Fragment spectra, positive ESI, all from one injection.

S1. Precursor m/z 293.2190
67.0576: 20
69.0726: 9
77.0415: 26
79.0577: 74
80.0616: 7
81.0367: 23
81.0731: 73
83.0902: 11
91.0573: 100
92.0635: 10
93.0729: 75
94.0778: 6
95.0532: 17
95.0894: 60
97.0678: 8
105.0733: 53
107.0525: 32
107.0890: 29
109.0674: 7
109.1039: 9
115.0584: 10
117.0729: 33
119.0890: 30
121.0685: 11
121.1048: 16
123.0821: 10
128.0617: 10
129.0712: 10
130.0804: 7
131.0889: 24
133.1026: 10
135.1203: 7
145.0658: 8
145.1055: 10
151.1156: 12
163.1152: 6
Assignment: Unassigned. RT 2.1 min.

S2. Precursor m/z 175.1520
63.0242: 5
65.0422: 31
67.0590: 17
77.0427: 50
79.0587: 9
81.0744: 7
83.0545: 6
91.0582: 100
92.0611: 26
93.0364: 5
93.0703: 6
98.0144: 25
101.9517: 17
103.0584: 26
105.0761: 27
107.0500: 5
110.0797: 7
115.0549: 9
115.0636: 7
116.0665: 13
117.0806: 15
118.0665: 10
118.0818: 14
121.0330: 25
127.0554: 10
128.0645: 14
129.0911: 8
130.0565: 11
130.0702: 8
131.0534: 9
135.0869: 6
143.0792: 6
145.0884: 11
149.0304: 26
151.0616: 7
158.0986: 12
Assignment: Unknown. RT 3.0 min.

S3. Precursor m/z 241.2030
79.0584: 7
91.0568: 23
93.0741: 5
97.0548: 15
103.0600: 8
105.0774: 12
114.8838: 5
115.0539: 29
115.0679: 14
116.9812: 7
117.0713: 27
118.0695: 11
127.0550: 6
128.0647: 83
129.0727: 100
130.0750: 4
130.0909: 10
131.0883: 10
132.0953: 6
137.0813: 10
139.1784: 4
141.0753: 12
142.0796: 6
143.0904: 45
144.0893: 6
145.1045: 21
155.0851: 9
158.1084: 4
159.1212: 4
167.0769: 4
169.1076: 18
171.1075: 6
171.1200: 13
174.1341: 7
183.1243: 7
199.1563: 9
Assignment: Not annotated. RT 3.1 min.

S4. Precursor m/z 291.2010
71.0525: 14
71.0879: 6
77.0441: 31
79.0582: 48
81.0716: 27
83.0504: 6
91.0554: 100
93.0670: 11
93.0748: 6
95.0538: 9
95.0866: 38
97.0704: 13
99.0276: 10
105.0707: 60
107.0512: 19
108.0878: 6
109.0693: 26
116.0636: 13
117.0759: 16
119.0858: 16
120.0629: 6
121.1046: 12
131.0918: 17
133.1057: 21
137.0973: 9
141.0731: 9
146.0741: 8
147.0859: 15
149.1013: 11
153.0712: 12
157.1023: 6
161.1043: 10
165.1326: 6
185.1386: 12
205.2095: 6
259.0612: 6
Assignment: Small ions: 91.0554 C7H7+, 83.0504 C5H7O+. Often a marker: 91.0554 (benzyl or tropylium); isomers are possible. RT 3.5 min.

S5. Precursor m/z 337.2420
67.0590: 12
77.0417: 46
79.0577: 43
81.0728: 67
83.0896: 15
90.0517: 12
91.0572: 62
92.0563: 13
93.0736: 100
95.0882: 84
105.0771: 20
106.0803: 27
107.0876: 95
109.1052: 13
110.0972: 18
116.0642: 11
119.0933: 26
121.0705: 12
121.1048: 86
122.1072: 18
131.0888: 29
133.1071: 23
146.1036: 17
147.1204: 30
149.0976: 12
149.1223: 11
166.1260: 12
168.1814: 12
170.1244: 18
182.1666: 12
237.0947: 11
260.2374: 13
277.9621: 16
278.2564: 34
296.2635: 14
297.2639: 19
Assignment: Small ions: 110.0972 C7H12N+. RT 3.7 min.

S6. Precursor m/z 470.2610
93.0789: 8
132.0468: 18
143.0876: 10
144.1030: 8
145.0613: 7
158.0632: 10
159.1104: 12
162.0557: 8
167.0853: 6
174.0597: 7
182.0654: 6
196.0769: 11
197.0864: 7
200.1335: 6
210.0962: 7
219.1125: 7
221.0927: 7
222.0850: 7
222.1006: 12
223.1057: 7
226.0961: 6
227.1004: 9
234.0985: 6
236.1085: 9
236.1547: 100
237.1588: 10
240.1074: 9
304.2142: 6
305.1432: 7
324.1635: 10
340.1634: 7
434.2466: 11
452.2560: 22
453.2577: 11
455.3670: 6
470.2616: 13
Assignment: Small ions: 145.0613 C5H9N2O3+, 144.1030 C7H14NO2+. RT 4.1 min.

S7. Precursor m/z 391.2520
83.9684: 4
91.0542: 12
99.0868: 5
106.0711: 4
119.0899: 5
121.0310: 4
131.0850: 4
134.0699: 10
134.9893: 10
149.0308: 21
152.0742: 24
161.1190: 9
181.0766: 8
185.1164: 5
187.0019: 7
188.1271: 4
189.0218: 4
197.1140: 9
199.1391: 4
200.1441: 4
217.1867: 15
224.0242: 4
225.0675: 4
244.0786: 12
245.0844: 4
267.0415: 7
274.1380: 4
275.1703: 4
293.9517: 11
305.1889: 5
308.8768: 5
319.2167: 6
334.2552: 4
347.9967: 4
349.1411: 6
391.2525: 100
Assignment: Small ions: 161.1190 C8H17O3+, 91.0542 C7H7+. Often a marker: 91.0542 (benzyl or tropylium); isomers are possible. RT 4.5 min.

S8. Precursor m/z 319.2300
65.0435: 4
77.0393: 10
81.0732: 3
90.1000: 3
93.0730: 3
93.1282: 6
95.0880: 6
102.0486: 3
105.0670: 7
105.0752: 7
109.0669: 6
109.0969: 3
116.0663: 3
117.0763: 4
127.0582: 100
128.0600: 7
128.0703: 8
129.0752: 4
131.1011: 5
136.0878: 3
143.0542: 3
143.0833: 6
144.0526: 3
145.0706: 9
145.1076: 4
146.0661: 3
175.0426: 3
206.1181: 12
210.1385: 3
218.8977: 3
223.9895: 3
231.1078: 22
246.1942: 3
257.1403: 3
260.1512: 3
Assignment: Small ions: 105.0670 C3H9N2O2+, 77.0393 C6H5+. RT 5.4 min.

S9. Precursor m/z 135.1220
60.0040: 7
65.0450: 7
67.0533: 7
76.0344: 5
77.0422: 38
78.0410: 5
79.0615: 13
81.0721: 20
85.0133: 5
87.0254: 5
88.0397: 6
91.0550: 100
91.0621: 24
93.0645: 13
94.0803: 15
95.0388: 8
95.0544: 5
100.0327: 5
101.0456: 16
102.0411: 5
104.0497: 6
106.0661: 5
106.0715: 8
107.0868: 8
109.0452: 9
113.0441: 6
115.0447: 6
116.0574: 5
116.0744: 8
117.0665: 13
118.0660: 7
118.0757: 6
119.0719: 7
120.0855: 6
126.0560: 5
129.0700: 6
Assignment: No confident match or formula. RT 5.8 min.

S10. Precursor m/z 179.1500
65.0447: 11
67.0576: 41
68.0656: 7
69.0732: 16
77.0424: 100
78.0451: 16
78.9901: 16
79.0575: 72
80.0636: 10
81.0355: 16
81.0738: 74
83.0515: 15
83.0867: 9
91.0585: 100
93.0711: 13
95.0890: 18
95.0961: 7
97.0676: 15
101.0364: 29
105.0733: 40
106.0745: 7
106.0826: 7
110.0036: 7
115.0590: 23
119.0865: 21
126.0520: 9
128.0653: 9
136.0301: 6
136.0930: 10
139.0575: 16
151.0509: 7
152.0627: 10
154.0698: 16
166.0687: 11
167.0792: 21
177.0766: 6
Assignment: No confident match or formula. RT 5.8 min.

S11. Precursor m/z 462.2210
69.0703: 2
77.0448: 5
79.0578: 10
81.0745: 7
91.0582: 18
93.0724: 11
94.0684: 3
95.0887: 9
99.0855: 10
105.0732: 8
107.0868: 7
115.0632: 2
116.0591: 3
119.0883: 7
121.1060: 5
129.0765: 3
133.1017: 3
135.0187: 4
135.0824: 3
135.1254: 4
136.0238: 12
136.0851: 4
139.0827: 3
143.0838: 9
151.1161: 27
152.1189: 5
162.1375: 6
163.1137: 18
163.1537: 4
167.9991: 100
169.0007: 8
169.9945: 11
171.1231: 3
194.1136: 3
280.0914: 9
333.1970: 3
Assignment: Small ions: 163.1137 C11H15O+, 107.0868 C8H11+. RT 6.0 min.

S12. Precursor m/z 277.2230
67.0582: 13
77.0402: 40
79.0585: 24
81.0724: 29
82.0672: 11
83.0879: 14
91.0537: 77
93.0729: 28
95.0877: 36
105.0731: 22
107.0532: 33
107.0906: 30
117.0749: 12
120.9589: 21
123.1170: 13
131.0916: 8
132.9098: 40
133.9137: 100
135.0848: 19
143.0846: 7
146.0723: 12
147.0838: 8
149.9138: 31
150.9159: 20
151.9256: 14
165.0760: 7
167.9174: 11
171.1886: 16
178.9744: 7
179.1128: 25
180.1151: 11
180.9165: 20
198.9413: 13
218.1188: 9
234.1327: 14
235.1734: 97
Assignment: Not annotated. RT 6.1 min.

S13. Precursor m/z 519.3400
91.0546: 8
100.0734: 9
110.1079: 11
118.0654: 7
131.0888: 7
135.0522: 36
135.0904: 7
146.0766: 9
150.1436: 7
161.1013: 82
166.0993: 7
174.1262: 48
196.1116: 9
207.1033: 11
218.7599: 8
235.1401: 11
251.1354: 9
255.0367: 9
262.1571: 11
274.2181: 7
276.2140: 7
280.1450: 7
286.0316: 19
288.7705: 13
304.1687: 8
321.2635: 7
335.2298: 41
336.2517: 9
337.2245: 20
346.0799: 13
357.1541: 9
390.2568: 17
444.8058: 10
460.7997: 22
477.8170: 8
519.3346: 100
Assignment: Small ions: 118.0654 C8H8N+, 91.0546 C7H7+. RT 6.2 min.

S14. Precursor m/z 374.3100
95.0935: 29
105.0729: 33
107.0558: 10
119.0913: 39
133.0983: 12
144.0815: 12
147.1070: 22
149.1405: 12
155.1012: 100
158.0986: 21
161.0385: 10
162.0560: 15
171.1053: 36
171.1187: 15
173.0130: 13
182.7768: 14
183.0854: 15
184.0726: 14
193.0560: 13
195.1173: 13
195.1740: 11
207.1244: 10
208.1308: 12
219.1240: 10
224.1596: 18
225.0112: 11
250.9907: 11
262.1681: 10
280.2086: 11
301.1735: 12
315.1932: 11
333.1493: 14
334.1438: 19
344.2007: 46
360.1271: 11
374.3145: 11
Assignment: Small ions: 171.1187 C13H15+, 149.1405 C5H17N4O+, 144.0815 C10H10N+, 133.0983 C5H13N2O2+. RT 8.4 min.

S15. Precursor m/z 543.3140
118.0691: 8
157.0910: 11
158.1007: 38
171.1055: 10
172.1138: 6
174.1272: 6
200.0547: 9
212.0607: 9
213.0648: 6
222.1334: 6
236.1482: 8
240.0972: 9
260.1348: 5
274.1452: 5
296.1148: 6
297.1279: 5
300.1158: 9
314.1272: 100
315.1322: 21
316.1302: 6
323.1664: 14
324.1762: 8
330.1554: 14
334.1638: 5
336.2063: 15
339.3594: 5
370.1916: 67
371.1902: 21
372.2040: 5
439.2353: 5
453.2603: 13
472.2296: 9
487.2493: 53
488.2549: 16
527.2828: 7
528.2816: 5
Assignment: Losses from the precursor: C4H8 to 487.2493. Small ions: 172.1138 C12H14N+. RT 10.3 min.

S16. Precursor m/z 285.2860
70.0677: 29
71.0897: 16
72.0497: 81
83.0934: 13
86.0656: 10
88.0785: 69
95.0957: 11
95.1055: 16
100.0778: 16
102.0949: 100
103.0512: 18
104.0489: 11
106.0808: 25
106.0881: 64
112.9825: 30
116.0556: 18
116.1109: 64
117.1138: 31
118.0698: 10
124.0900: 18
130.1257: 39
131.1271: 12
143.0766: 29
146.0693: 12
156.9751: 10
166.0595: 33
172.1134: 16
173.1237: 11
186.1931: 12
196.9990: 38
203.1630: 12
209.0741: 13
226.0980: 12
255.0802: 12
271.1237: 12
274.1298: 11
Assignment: Unassigned. RT 11.4 min.

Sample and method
Sample origin: Gaeumannomyces graminis
Instrument: Xevo G2 Q-Tof
Preparation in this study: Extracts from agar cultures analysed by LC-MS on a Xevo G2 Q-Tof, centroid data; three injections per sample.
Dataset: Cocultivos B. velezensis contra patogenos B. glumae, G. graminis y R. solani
